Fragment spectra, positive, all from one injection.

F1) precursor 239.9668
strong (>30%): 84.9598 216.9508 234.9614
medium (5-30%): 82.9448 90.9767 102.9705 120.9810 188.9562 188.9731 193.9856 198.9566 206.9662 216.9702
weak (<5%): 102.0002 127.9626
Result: Reads as inorganic or metal-containing ion. tR 0.6 min.

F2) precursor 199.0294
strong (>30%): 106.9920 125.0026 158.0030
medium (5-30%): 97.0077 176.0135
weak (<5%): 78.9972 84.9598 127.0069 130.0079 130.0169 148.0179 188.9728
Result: Reads as calcium adduct ion (CaC8H7N4+). A better scan would help confirm this. tR 0.6 min.

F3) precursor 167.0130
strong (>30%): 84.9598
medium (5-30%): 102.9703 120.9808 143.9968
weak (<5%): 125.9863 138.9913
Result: Reads as inorganic or metal-containing ion. tR 0.7 min.

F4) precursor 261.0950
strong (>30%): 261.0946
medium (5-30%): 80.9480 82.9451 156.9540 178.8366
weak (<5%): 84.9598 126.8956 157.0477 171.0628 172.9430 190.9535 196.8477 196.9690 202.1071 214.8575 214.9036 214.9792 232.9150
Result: No confident match or formula. tR 0.7 min.

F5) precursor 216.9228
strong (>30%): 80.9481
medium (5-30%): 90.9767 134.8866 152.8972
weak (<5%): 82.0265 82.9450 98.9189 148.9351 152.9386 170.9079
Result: Reads as salt cluster ion (C2O2ClF3Na3+). tR 0.6 min.

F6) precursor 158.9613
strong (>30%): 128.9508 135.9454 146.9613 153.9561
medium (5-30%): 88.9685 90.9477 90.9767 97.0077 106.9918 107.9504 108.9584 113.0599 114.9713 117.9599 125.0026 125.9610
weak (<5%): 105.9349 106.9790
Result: Reads as inorganic or metal-containing ion. tR 0.5 min.

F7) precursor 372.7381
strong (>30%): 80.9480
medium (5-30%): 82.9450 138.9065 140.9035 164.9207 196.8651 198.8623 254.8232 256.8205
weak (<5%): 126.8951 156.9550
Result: Reads as inorganic or metal-containing ion. tR 0.7 min.

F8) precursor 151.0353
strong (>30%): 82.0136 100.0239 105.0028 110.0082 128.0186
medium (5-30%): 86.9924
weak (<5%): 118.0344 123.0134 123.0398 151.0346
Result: Reads as magnesium adduct ion (MgC5H7N2O2+). tR 0.6 min.

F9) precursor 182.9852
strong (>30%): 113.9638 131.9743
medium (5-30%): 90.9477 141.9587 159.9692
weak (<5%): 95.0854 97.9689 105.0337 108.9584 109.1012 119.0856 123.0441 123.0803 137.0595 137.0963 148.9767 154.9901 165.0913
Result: Reads as inorganic or metal-containing ion. A better scan would help confirm this. tR 0.5 min.

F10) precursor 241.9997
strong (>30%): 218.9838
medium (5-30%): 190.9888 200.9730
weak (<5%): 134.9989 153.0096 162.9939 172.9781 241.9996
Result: Reads as inorganic or metal-containing ion. tR 0.6 min.

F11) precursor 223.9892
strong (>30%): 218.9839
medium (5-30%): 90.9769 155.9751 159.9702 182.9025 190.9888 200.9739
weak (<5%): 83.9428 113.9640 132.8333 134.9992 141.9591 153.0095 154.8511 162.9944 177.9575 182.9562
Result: Reads as inorganic or metal-containing ion. tR 0.6 min.

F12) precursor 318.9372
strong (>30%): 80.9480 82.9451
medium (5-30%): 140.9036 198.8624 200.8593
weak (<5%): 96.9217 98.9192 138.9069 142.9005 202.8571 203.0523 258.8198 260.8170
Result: Reads as inorganic or metal-containing ion. tR 0.6 min.

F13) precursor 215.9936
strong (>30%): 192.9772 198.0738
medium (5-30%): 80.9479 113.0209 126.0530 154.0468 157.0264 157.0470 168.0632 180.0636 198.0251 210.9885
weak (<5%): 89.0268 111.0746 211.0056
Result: Reads as inorganic or metal-containing ion. A better scan would help confirm this. tR 0.6 min.

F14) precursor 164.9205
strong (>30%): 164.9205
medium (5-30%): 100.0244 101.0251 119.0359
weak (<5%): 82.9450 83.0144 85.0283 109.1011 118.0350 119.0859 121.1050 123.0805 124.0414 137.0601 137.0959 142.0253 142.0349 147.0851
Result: Unassigned. tR 0.6 min.

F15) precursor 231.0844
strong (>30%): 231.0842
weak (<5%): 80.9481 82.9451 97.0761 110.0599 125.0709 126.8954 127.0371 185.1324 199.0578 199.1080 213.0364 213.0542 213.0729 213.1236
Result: Ion formula C8H16NaO6+; adduct and structure open. A better scan would help confirm this. tR 0.7 min.

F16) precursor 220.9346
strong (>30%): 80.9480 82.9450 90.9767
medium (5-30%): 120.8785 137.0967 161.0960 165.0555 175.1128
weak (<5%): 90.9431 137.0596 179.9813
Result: Reads as inorganic or metal-containing ion. A better scan would help confirm this. tR 0.6 min.

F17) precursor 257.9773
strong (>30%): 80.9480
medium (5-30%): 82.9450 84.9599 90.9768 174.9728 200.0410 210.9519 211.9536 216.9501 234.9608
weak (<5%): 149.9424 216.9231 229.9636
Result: Reads as inorganic or metal-containing ion. tR 0.6 min.

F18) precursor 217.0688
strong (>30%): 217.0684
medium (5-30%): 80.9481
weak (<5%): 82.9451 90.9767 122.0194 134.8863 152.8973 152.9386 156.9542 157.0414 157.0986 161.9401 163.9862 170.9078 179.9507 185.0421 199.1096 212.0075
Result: Reads as inorganic or metal-containing ion. tR 0.7 min.

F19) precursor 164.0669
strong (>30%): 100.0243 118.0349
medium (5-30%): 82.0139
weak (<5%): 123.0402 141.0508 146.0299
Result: Reads as magnesium adduct ion (MgC6H10N3O+). tR 0.6 min.

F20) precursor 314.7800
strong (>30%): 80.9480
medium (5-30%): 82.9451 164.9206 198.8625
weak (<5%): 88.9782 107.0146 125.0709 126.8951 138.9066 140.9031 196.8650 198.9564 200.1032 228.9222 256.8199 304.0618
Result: Reads as inorganic or metal-containing ion. tR 0.7 min.

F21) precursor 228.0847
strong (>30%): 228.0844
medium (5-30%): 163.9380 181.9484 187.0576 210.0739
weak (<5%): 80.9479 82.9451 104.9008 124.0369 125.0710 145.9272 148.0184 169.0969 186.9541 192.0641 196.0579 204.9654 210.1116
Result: Tentative composition C8H15NNaO5+. A better scan would help confirm this. tR 0.7 min.

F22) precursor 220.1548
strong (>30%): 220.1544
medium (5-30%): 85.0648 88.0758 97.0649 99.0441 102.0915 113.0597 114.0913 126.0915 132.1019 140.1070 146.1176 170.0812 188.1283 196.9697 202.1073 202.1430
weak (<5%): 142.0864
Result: C10H22NO4+; most likely C10H21NO4 as [M+H]+. No structure assigned. tR 0.7 min.
Peak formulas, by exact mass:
85.0648 = C5H9O+
88.0758 = C4H10NO+
97.0649 = C6H9O+
99.0441 = C5H7O2+
102.0915 = C5H12NO+
113.0597 = C6H9O2+
114.0913 = C6H12NO+
126.0915 = C7H12NO+ loss of C3H10O3
132.1019 = C6H14NO2+ loss of C4H8O2
140.1070 = C8H14NO+ loss of C2H8O3
142.0864 = C7H12NO2+ loss of C3H10O2
146.1176 = C7H16NO2+ loss of C3H6O2
188.1283 = C9H18NO3+ loss of CH4O
202.1430 = C10H20NO3+ loss of H2O
220.1544 = C10H22NO4+ precursor

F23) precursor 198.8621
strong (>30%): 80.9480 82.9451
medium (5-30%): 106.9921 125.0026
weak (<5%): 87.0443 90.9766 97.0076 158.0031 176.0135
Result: Reads as inorganic or metal-containing ion. tR 0.7 min.

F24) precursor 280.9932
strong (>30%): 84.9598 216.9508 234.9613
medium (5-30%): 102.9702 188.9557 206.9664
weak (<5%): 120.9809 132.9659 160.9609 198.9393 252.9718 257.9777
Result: Reads as inorganic or metal-containing ion. tR 0.6 min.

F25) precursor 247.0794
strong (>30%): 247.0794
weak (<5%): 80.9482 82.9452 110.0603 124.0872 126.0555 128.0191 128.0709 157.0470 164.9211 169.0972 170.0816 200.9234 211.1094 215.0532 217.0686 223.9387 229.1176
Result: Tentative composition C8H16NaO7+. A better scan would help confirm this. tR 0.7 min.

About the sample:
Source given for the study: environmental samples
MS platform: Q Exactive
Study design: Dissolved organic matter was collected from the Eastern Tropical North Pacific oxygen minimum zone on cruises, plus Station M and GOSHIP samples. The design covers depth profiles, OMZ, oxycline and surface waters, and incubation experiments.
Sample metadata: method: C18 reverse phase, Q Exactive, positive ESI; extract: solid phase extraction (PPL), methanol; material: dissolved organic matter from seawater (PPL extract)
Project: Lab ETNP 2017 and 2018
Accession: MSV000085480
